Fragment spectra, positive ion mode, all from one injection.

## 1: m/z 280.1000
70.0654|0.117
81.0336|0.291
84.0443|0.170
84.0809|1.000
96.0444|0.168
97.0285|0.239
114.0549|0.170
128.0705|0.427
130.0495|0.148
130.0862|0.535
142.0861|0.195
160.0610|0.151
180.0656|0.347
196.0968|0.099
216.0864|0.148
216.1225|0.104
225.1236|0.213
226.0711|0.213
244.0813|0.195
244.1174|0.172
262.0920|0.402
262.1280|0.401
Formula candidates: C14H18NO3S+ (63% of fragment height). Top candidate: [M+H]+ of C14H17NO3S. Under C14H18NO3S+: fragment formulas: 196.0968 C10H14NO3+, 180.0656 C9H10NO3+, 142.0861 C7H12NO2+, 130.0862 C6H12NO2+, 130.0495 C5H8NO3+, 128.0705 C6H10NO2+, 114.0549 C5H8NO2+, 97.0285 C5H5O2+, 96.0444 C5H6NO+, 84.0809 C5H10N+, 84.0443 C4H6NO+, 81.0336 C5H5O+, 70.0654 C4H8N+. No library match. Retention 20 s.

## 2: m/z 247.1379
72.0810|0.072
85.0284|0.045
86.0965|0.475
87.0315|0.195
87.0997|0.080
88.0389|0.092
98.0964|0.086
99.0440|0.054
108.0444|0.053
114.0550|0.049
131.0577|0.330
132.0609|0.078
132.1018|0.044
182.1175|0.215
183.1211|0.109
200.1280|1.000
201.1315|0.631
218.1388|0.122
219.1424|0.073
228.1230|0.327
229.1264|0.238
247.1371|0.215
Losses from the precursor: H2O to 229.1264, CH2O2 + H2O to 183.1211. Small ions: 99.0440 C5H7O2+, 88.0389 C3H6NO2+. No confident formula. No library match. Retention 25 s.

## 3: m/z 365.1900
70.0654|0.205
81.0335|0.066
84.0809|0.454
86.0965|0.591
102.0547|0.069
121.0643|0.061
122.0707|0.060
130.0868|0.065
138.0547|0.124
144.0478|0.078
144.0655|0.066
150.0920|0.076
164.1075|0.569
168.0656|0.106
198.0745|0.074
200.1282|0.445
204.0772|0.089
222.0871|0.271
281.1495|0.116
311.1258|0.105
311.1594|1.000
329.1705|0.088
Tentative composition C15H29N2O8+. Retention 27 s.
Assigned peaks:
  70.0654: C4H8N+
  81.0335: C5H5O+
  84.0809: C5H10N+
  86.0965: C5H12N+
  102.0547: C4H8NO2+
  121.0643: C8H9O+
  130.0868: C6H12NO2+
  138.0547: C7H8NO2+
  144.0655: C6H10NO3+
  150.0920: C9H12NO+
  164.1075: C10H14NO+
  168.0656: C8H10NO3+
  200.1282: C10H18NO3+
  281.1495: C14H21N2O4+
  311.1594: C15H23N2O5+
  329.1705: C15H25N2O6+

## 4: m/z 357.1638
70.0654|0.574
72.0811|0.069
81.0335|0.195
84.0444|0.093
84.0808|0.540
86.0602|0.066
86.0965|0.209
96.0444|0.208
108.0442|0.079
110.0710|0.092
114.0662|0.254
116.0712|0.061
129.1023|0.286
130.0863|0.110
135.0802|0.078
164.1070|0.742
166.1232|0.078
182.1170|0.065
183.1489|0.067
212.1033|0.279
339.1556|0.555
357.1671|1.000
Formula candidates: C16H25N2O7+ (85% of fragment height). Top candidate: [M+H]+ of C16H24N2O7. Under C16H25N2O7+: peaks explained: 339.1556 C16H23N2O6+, 183.1489 C10H19N2O+, 182.1170 C10H16NO2+, 166.1232 C10H16NO+, 164.1070 C10H14NO+, 135.0802 C9H11O+, 130.0863 C6H12NO2+, 129.1023 C6H13N2O+, 108.0442 C6H6NO+, 96.0444 C5H6NO+, 86.0965 C5H12N+, 86.0602 C4H8NO+, 84.0808 C5H10N+, 84.0444 C4H6NO+, 81.0335 C5H5O+, 72.0811 C4H10N+, 70.0654 C4H8N+. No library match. Retention 28 s.

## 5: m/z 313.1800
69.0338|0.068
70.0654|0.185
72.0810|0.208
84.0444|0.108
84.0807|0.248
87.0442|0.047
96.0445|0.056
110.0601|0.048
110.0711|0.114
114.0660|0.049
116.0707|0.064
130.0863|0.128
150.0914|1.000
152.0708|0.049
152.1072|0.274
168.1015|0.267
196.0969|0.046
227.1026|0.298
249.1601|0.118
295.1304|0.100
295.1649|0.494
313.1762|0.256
Small ions: 152.1072 C9H14NO+, 150.0914 C9H12NO+, 110.0711 C5H8N3+, 96.0445 C5H6NO+, 84.0807 C5H10N+, 84.0444 C4H6NO+, 72.0810 C4H10N+, 70.0654 C4H8N+, 69.0338 C4H5O+. No confident formula. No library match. Retention 32 s.

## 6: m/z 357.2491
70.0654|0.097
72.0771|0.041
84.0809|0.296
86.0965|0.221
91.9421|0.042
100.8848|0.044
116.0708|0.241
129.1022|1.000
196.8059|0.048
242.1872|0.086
Tentatively Lys-Leu-Pro, CC(C)CC(NC(=O)C(N)CCCCN)C(=O)N1CCCC1C(=O)O or a related isomer (C17H32N4O4, [M+H]+). Retention 39 s.
Chance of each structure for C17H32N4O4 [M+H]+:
  Lys-Leu-Pro, CC(C)CC(NC(=O)C(N)CCCCN)C(=O)N1CCCC1C(=O)O (0.22)
  Lys-Ile-Pro, CCC(C)C(NC(=O)C(N)CCCCN)C(=O)N1CCCC1C(=O)O (0.15)
  not listed (0.63)
Assigned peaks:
  70.0654: C4H8N+
  84.0809: C5H10N+
  86.0965: C5H12N+
  116.0708: C5H10NO2+
  129.1022: C6H13N2O+

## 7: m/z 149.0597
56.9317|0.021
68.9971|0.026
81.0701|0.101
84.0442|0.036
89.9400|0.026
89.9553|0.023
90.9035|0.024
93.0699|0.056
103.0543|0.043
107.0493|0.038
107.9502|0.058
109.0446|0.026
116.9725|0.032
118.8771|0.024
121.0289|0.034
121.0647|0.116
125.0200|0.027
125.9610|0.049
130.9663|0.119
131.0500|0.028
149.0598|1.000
The ion is C9H9O2+. Retention 66 s.

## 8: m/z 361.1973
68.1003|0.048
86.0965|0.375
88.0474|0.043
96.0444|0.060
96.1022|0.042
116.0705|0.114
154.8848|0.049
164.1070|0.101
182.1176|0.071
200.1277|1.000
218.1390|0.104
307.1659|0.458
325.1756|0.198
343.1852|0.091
C16H29N2O7+; most likely C16H28N2O7 as [M+H]+. No structure assigned. Class: Carboxylic acids and derivatives. Retention 76 s.
Assigned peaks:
  86.0965: C5H12N+
  96.0444: C5H6NO+
  116.0705: C5H10NO2+
  164.1070: C10H14NO+
  182.1176: C10H16NO2+
  200.1277: C10H18NO3+
  218.1390: C10H20NO4+
  307.1659: C16H23N2O4+
  325.1756: C16H25N2O5+
  343.1852: C16H27N2O6+

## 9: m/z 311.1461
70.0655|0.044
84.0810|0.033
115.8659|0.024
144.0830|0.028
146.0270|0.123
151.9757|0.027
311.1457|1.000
Small ions: 84.0810 C5H10N+, 70.0655 C4H8N+. No confident formula. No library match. Retention 127 s.

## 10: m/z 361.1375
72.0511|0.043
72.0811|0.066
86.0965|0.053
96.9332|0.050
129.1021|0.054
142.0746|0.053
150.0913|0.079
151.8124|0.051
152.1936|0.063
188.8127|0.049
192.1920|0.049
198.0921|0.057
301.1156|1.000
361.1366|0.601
Losses from the precursor: C2H4O2 to 301.1156. Small ions: 150.0913 C9H12NO+, 129.1021 C6H13N2O+, 86.0965 C5H12N+, 72.0811 C4H10N+. No confident formula. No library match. Retention 128 s.

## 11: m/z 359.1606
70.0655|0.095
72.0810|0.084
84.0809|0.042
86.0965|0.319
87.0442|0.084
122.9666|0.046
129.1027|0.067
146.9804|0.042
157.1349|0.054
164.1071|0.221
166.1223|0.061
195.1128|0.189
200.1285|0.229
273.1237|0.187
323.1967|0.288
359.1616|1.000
Tentative composition C14H28N2NaO5S+. Another ion of the same compound would help confirm this. Retention 138 s.
Assigned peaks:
  70.0655: C4H8N+
  72.0810: C4H10N+
  84.0809: C5H10N+
  86.0965: C5H12N+
  87.0442: C4H7O2+
  129.1027: C6H13N2O+
  164.1071: C10H14NO+
  166.1223: C10H16NO+
  195.1128: C10H15N2O2+
  200.1285: C10H18NO3+
  273.1237: C10H22N2NaO3S+
  359.1616: precursor

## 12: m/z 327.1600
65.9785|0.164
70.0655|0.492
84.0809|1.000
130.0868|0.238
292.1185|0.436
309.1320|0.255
Small ions: 130.0868 C6H12NO2+, 84.0809 C5H10N+, 70.0655 C4H8N+. No confident formula. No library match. Retention 139 s.

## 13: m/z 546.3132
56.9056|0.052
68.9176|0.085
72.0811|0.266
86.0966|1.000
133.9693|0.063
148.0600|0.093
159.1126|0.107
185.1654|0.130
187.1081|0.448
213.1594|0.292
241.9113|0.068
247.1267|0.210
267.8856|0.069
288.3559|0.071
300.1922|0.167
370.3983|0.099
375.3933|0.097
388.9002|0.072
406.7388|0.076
C24H44N5O9+; most likely C24H43N5O9 as [M+H]+. No structure assigned. Class: Carboxylic acids and derivatives. Retention 145 s.
Assigned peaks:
  72.0811: C4H10N+
  86.0966: C5H12N+
  148.0600: C5H10NO4+
  159.1126: C7H15N2O2+
  185.1654: C10H21N2O+
  187.1081: C8H15N2O3+
  213.1594: C11H21N2O2+
  300.1922: C14H26N3O4+

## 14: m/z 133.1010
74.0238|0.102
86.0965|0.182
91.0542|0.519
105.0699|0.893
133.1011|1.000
Losses from the precursor: C2H4 to 105.0699, C3H6 to 91.0542. Small ions: 105.0699 C8H9+, 91.0542 C7H7+. No confident formula. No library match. Retention 148 s.

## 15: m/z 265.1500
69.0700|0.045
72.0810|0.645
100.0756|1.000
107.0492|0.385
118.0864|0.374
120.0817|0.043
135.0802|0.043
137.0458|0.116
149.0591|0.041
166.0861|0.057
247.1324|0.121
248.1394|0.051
Small ions: 118.0864 C5H12NO2+, 100.0756 C5H10NO+, 72.0810 C4H10N+. Formula candidates: C9H21N4O5+ (71% of fragment height). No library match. Retention 170 s.

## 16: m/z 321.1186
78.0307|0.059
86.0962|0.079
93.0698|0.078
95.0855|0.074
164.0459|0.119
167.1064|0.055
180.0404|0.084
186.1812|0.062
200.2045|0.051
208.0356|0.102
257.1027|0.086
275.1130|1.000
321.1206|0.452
C14H17N4O5+; most likely C14H16N4O5 as [M+H]+. No structure assigned. Retention 199 s.
Assigned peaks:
  86.0962: C5H12N+
  93.0698: C7H9+
  95.0855: C7H11+
  164.0459: C7H6N3O2+
  167.1064: C10H15O2+
  180.0404: C7H6N3O3+
  208.0356: C8H6N3O4+
  257.1027: C13H13N4O2+
  275.1130: C13H15N4O3+
  321.1206: precursor

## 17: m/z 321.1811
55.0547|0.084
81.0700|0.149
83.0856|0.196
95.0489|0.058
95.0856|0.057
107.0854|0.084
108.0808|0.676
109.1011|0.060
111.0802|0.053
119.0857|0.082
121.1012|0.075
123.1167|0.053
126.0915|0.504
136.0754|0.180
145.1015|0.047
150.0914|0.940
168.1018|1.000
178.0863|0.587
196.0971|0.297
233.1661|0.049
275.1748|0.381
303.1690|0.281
C17H25N2O4+; most likely C17H24N2O4 as [M+H]+. No structure assigned. A better scan would help confirm this. Retention 221 s.
Assigned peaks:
  55.0547: C4H7+
  81.0700: C6H9+
  83.0856: C6H11+
  95.0489: C6H7O+
  95.0856: C7H11+
  107.0854: C8H11+
  108.0808: C7H10N+
  109.1011: C8H13+
  111.0802: C7H11O+
  119.0857: C9H11+
  121.1012: C9H13+
  123.1167: C9H15+
  126.0915: C7H12NO+
  136.0754: C8H10NO+
  145.1015: C11H13+
  150.0914: C9H12NO+
  168.1018: C9H14NO2+
  178.0863: C10H12NO2+
  196.0971: C10H14NO3+
  275.1748: C16H23N2O2+
  303.1690: C17H23N2O3+

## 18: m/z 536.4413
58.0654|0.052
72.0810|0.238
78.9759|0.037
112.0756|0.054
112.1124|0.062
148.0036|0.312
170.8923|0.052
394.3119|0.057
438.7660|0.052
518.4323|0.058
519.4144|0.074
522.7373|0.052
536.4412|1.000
Tentative composition C31H58N3O4+. Retention 224 s.
Assigned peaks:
  58.0654: C3H8N+
  72.0810: C4H10N+
  112.0756: C6H10NO+
  112.1124: C7H14N+
  518.4323: C31H56N3O3+
  519.4144: C31H55N2O4+
  536.4412: precursor

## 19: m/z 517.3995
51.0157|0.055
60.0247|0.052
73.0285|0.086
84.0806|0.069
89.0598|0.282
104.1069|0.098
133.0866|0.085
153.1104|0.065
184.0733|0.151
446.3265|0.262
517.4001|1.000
Small ions: 133.0866 C6H13O3+, 104.1069 C5H14NO+, 89.0598 C4H9O2+, 84.0806 C5H10N+, 73.0285 C3H5O2+. No confident formula. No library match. Retention 235 s.

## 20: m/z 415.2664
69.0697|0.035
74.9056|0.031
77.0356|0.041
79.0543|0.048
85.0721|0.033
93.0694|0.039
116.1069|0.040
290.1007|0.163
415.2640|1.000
Small ions: 116.1069 C6H14NO+, 93.0694 C7H9+, 79.0543 C6H7+, 69.0697 C5H9+. No confident formula. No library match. Retention 236 s.

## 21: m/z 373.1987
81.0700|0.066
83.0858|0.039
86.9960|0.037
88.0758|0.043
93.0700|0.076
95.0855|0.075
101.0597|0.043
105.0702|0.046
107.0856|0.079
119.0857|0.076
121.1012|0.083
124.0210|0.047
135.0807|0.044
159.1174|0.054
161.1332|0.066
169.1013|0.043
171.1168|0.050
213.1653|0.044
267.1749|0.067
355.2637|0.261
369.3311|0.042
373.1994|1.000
Tentative composition C20H30NaO5+. Retention 242 s.
Assigned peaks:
  81.0700: C6H9+
  83.0858: C6H11+
  93.0700: C7H9+
  95.0855: C7H11+
  101.0597: C5H9O2+
  105.0702: C8H9+
  107.0856: C8H11+
  119.0857: C9H11+
  121.1012: C9H13+
  135.0807: C9H11O+
  159.1174: C12H15+
  161.1332: C12H17+
  169.1013: C13H13+
  171.1168: C13H15+
  267.1749: C19H23O+
  373.1994: precursor

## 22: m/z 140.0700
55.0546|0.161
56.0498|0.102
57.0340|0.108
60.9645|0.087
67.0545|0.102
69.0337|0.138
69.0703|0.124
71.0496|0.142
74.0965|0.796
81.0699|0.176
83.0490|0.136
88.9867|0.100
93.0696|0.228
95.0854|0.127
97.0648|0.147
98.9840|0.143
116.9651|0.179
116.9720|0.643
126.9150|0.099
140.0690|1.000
Losses from the precursor: HNCO to 97.0648. Small ions: 97.0648 C6H9O+, 93.0696 C7H9+, 83.0490 C5H7O+, 81.0699 C6H9+, 74.0965 C4H12N+, 71.0496 C4H7O+, 69.0703 C5H9+, 69.0337 C4H5O+, 67.0545 C5H7+, 57.0340 C3H5O+, 56.0498 C3H6N+, 55.0546 C4H7+. No confident formula. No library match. Retention 250 s.

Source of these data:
Organism: Mus musculus
MS platform: Q Exactive
Treatment: vehicle (borate-buffered saline)
Setting: chronic disruption of rhythms
Material: feces
Social defeat: SHC
Latitude and longitude as deposited: 40.10 N, 107.25 W
Strain: C57BL/6N
Method: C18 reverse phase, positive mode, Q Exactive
Time: day 48
Study: ONR Primary - Stool
Repository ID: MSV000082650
